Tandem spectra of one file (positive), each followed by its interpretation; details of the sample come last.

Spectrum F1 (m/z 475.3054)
Big peaks (>40%):
173.1324 [C13H17+]
Mid-size peaks (10-40%):
185.1334, 327.2311 [C22H31O2+]
Small peaks (<10%):
117.0648, 131.0843, 139.0771, 143.0834, 159.1185, 167.0744, 174.1352, 223.1440, 241.1969, 255.2134, 307.1119
ID: Likely formula C28H42O6 ([M+H]+, ion C28H43O6+). A better scan would help confirm this. It comes off at 7.3 min.
Possible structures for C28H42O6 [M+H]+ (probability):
- Ambruticin, CCC1OC(C(C)=CC(C)C=CC2C(C)C2C=CC2OC(CC(=O)O)CC(O)C2O)CC=C1C, p=0.38
- something else, p=0.62

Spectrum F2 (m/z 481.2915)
Big peaks (>40%):
355.2240 [C21H32NaO3+], 481.2925 [precursor]
Mid-size peaks (10-40%):
356.2280
Small peaks (<10%):
357.2298, 373.2327, 396.2533
ID: Likely formula C28H42O5 ([M+Na]+, ion C28H42NaO5+). It comes off at 7.3 min.
Possible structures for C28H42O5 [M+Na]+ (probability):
- Chaxine B, CC(C)C(C)C=CC(C)C1CCC2C(=CC(=O)OC3(C)CCC(O)CC3=O)C(=O)CCC21C, p=0.30
- CC(C)C(C)C=CC(C)C1CCC2C(=CC(=O)OC3CCC(C)(O)C(=O)C3)C(=O)CCC21C, p=0.05
- something else, p=0.65

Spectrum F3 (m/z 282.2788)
Big peaks (>40%):
95.0860 [C7H11+], 97.1001, 100.0755 [C5H10NO+], 107.0853 [C8H11+], 109.1027, 111.0813 [C7H11O+], 114.0915 [C6H12NO+], 121.1009 [C9H13+], 135.1169 [C10H15+], 139.1125 [C9H15O+], 149.1313, 240.2684 [C16H34N+ loss of C2H2O], 247.2395, 282.2802 [precursor]
ID: Likely formula C18H35NO ([M+H]+, ion C18H36NO+). It comes off at 7.3 min.

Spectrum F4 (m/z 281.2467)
Big peaks (>40%):
95.0861 [C7H11+], 109.1020 [C8H13+], 121.1015 [C9H13+], 133.1012 [C10H13+], 147.1176 [C11H15+], 149.1336, 245.2267 [C18H29+ loss of 2 H2O]
Mid-size peaks (10-40%):
105.0702 [C8H9+], 111.1158 [C8H15+], 119.0864 [C9H11+], 135.1181, 161.1351, 163.1475 [C12H19+], 175.1471
ID: A weak lead: FA 18:2, C18H32O2, [M+H]+. A better scan would help confirm this. It comes off at 7.4 min.

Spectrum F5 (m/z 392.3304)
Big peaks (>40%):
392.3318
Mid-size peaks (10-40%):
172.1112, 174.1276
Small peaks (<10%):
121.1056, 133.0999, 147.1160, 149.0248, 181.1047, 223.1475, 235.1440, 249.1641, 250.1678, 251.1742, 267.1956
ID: Tentative composition C28H42N+. It comes off at 7.4 min.

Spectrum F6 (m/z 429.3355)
Big peaks (>40%):
173.0958 [C12H13O+], 191.1068 [C12H15O2+], 241.1951 [C18H25+]
Mid-size peaks (10-40%):
145.1008 [C11H13+], 147.1154, 149.1324 [C11H17+], 175.1110 [C12H15O+], 185.1302, 192.1112, 201.1611, 215.1441, 239.1812, 393.3139 [C28H41O+ loss of 2 H2O], 411.3247 [C28H43O2+ loss of H2O]
ID: Likely formula C28H44O3 ([M+H]+, ion C28H45O3+). It comes off at 7.4 min.
Possible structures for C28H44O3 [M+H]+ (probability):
- Ergosterol peroxide, CC(C)C(C)C=CC(C)C1CCC2C1(C)CCC1C23C=CC2(CC(O)CCC12C)OO3, p=0.24
- 3beta,5alpha-dihydroxyergosta-7,22-dien-6-one, CC(C)C(C)C=CC(C)C1CCC2C3=CC(=O)C4(O)CC(O)CCC4(C)C3CCC21C, p=0.22
- Ananstrep C, CC(C)C(C)C=CC(C)C1CCC2C3=C(CCC21C)C1(C)CCC(O)CC12OC2C3O, p=0.07
- something else, p=0.47

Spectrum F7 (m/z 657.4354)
Big peaks (>40%):
267.1227 [C14H19O5+], 323.1852 [C18H27O5+]
Mid-size peaks (10-40%):
163.1113 [C11H15O+], 219.1741 [C15H23O+], 268.1259, 324.1892, 415.1745 [C23H27O7+], 471.2382 [C27H35O7+], 527.3004 [C31H43O7+]
Small peaks (<10%):
149.0594 [C9H9O2+], 416.1771, 433.1841 [C23H29O8+], 472.2394, 528.3046
ID: [M+H]+ of C39H60O8; best candidate, uncertain: CC(C)(C)c1cc(CCC(=O)OCC(CO)(CO)COC(=O)CCc2cc(C(C)(C)C)c(O)c(C(C)(C)C)c2)cc(C(C)(C)C)c1O. It comes off at 7.5 min.
Possible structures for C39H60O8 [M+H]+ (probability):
- CC(C)(C)c1cc(CCC(=O)OCC(CO)(CO)COC(=O)CCc2cc(C(C)(C)C)c(O)c(C(C)(C)C)c2)cc(C(C)(C)C)c1O, p=0.65
- CC(C)(C)c1cc(CCC(=O)OCC(C)(COC(=O)CCc2cc(C(C)(C)C)c(O)c(C(C)(C)C)c2)C(O)O)cc(C(C)(C)C)c1O, p=0.07
- something else, p=0.28

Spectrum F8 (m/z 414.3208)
Big peaks (>40%):
172.0596 [C7H10NO4+]
Mid-size peaks (10-40%):
102.0552 [C4H8NO2+], 154.0524, 162.0752 [C6H12NO4+], 173.0606, 190.0724, 414.3160
Small peaks (<10%):
100.0381, 107.0850 [C8H11+], 119.0847 [C9H11+], 121.1022, 159.1154, 214.1772, 274.1988
ID: Tentative composition C23H44NO5+. A better scan would help confirm this. It comes off at 7.5 min.

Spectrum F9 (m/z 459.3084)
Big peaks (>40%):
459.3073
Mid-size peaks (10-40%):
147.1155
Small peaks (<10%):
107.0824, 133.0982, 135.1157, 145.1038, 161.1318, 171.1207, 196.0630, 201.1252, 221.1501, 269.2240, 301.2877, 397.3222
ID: Tentative composition C28H43O5+. A better scan would help confirm this. It comes off at 7.5 min.

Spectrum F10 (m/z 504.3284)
Big peaks (>40%):
504.3281 [precursor]
Mid-size peaks (10-40%):
181.1230 [C11H17O2+], 197.0834 [C13H11NO+•], 236.1267, 249.1070, 332.1834 [C17H27NNaO4+], 392.2037 [C19H31NNaO6+], 444.3068 [C25H43NNaO4+ loss of C2H4O2]
Small peaks (<10%):
179.0653, 198.0840, 237.1283, 254.1384 [C13H20NO4+], 388.2461 [C21H35NNaO4+], 502.3088
ID: Tentative composition C27H47NNaO6+. A better scan would help confirm this. It comes off at 7.5 min.

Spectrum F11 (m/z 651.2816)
Big peaks (>40%):
651.2805 [precursor]
Mid-size peaks (10-40%):
593.2739 [C35H37N4O5+ loss of C2H2O2]
Small peaks (<10%):
447.2183, 460.2270 [C32H30NO2+], 461.2294, 492.2489 [C28H34N3O5+], 533.2534, 534.2598, 575.2684, 591.2543, 592.2660, 594.2816 [C35H38N4O5+•], 595.2800, 635.2818
ID: Tentative composition C37H39N4O7+. A better scan would help confirm this. It comes off at 7.6 min.

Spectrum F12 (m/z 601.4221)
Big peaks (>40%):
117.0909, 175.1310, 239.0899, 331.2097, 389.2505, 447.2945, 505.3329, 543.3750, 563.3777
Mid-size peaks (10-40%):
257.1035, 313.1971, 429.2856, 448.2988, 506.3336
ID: Tentative composition C40H57O4+. A better scan would help confirm this. Some main peaks are unassigned, so the spectrum may be mixed. It comes off at 7.7 min.

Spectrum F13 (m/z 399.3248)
Big peaks (>40%):
107.0858 [C8H11+], 109.1011 [C8H13+], 121.1026, 133.0998, 135.1160 [C10H15+], 147.1161 [C11H15+], 149.1304, 161.1336, 175.1486 [C13H19+], 177.1258, 189.1639 [C14H21+], 195.1368 [C12H19O2+], 203.1798 [C15H23+], 207.1357
ID: Tentative composition C27H43O2+. It comes off at 7.7 min.

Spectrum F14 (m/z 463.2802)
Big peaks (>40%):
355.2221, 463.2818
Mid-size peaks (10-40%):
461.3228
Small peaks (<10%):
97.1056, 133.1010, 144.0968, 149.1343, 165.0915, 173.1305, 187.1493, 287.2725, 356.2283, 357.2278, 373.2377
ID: Tentative composition C28H40NaO4+. A better scan would help confirm this. It comes off at 7.8 min.

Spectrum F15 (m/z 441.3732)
Big peaks (>40%):
219.1741 [C15H23O+]
Mid-size peaks (10-40%):
135.1169 [C10H15+], 149.1314 [C11H17+], 175.1497, 177.1654, 209.1182, 215.1766, 220.1776, 315.2282, 441.3671 [precursor]
Small peaks (<10%):
149.0946, 161.1310, 163.1137, 178.1685
ID: The ion is C30H49O2+. A better scan would help confirm this. It comes off at 7.8 min.
Possible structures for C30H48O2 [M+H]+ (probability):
- allobetulone, CC1(C)CCC23CCC4(C)C(CCC5C6(C)CCC(=O)C(C)(C)C6CCC54C)C2C1OC3, p=0.07
- Betulinaldehyde, C=C(C)C1CCC2(C=O)CCC3(C)C(CCC4C5(C)CCC(O)C(C)(C)C5CCC43C)C12, p=0.04
- CC1(C)CCC23CCC4(C)C(CCC5C6(C)C(=O)CCC(C)(C)C6CCC54C)C2C1OC3, p=0.03
- C=C(C=O)C1CCC2(C)CCC3(C)C(CCC4C5(C)CCC(O)C(C)(C)C5CCC43C)C12, p=0.03
- something else, p=0.83

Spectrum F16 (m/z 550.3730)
Big peaks (>40%):
276.1572, 304.1547 [C17H22NO4+], 332.2225 [C20H30NO3+], 378.2256 [C21H32NO5+]
Mid-size peaks (10-40%):
192.0640, 216.1385 [C14H18NO+], 217.1274, 258.1465, 262.1396, 263.0888, 277.1645 [C13H25O6+], 305.1547, 322.1603, 379.2324
ID: Tentative composition C31H52NO7+. A better scan would help confirm this. It comes off at 7.8 min.

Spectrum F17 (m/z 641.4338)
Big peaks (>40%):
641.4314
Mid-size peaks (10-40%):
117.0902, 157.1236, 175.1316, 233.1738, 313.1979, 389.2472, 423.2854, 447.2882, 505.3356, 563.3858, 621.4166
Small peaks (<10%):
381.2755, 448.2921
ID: Precursor loses C6H6 to 563.3858. Formula: undetermined. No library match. It comes off at 7.8 min.

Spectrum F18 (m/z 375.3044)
Big peaks (>40%):
209.1330 [C16H17+], 223.1483 [C17H19+], 235.1488 [C18H19+], 249.1631 [C19H21+], 250.1710 [C19H22+•], 251.1777, 375.3025 [precursor]
Mid-size peaks (10-40%):
157.1014 [C12H13+], 194.1098 [C15H14+•], 195.1172 [C15H15+], 208.1245 [C16H16+•], 222.1404 [C17H18+•], 234.1408 [C18H18+•], 236.1536
ID: Tentative composition C28H39+. A better scan would help confirm this. It comes off at 8.0 min.

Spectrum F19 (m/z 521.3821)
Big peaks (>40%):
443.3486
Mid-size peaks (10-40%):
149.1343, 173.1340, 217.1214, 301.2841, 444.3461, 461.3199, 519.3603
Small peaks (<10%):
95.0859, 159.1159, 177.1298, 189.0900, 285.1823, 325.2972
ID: The ion is C31H53O6+. A better scan would help confirm this. It comes off at 8.0 min.

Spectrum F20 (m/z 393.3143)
Big peaks (>40%):
157.0993, 195.1171 [C15H15+], 209.1315 [C16H17+], 234.1391 [C18H18+•], 235.1472 [C18H19+], 249.1635 [C19H21+], 250.1695, 251.1788 [C19H23+], 375.3046 [C28H39+ loss of H2O]
Mid-size peaks (10-40%):
183.1154, 207.1169 [C16H15+], 211.1493, 221.1331 [C17H17+], 223.1490 [C17H19+]
ID: Tentative composition C28H41O+. It comes off at 8.0 min.

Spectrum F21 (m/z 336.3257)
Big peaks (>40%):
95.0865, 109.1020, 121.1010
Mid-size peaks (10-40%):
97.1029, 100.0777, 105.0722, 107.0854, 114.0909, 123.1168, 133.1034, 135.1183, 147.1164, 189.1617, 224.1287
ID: The ion is C22H42NO+. A better scan would help confirm this. It comes off at 8.0 min.

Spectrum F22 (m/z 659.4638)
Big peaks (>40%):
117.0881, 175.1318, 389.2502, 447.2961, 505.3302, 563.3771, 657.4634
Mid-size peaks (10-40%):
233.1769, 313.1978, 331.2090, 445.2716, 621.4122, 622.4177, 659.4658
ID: Formula: undetermined. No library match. It comes off at 8.0 min.

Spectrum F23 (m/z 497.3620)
Big peaks (>40%):
437.3390 [C30H45O2+ loss of C2H4O2]
Mid-size peaks (10-40%):
177.1623, 189.1644 [C14H21+], 259.2405 [C19H31+], 438.3447
Small peaks (<10%):
137.1328 [C10H17+], 149.1303, 165.0898, 175.1103, 201.1264 [C14H17O+], 217.1555, 421.3412, 439.3529, 497.3610 [precursor]
ID: Tentative composition C32H49O4+. A better scan would help confirm this. It comes off at 8.0 min.

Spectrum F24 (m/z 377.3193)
Big peaks (>40%):
157.1009 [C12H13+], 159.1159 [C12H15+], 377.3198 [precursor]
Mid-size peaks (10-40%):
149.1309, 171.1173 [C13H15+]
Small peaks (<10%):
107.0861 [C8H11+], 142.0776, 158.1048, 160.1196, 183.1175 [C14H15+], 185.1335, 197.1334, 251.1815, 253.1940 [C19H25+]
ID: Tentative composition C28H41+. It comes off at 8.1 min.

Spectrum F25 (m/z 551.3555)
Big peaks (>40%):
167.0693 [C9H11O3+], 185.0802 [C9H13O4+], 551.3542 [precursor]
Mid-size peaks (10-40%):
139.0742, 379.2082 [C19H32NaO6+], 439.2288 [C21H36NaO8+], 491.3325 [C27H48NaO6+ loss of C2H4O2], 492.3333
Small peaks (<10%):
183.0675, 186.0822, 221.0464, 305.1720 [C16H26NaO4+], 437.2177, 549.3387
ID: Likely formula C29H52O8 ([M+Na]+, ion C29H52NaO8+). It comes off at 8.1 min.

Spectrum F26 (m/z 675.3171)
Big peaks (>40%):
675.3179 [precursor]
Mid-size peaks (10-40%):
247.1338 [C15H19O3+], 265.1432, 275.1228 [C11H19N2O6+], 293.1356 [C14H19N3O4+•], 311.1490, 505.2758, 557.3822, 615.2959 [C38H39N4O4+ loss of C2H4O2], 617.4017
Small peaks (<10%):
266.1463, 445.2551 [C24H35N3O5+•], 616.3058, 618.4000
ID: Tentative composition C40H43N4O6+. A better scan would help confirm this. It comes off at 8.1 min.

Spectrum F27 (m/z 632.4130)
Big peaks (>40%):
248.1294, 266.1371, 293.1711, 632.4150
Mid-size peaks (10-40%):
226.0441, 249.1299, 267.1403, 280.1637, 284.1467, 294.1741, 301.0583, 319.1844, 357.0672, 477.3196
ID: Tentative composition C36H58NO8+. A better scan would help confirm this. It comes off at 8.2 min.

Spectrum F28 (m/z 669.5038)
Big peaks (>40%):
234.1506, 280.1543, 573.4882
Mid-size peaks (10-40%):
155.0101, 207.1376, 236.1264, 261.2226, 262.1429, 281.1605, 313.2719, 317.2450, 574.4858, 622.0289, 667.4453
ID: Formula: undetermined. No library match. It comes off at 8.3 min.

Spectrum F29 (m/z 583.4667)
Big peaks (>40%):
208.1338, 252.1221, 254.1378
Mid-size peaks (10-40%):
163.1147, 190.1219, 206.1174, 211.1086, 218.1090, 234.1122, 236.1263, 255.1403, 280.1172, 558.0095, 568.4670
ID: Formula: undetermined. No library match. It comes off at 8.3 min.

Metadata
Sample origin: Atta texana
Mass spectrometer: maXis
Study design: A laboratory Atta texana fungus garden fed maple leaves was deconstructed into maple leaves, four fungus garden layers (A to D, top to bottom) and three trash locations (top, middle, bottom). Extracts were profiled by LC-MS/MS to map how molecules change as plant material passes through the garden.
Sample: method: C18 reversed phase LC, maXis Q-TOF, ESI positive; extract: dichloromethane-methanol (2:1); setting: fungus garden layer A; material: fungus garden
Study: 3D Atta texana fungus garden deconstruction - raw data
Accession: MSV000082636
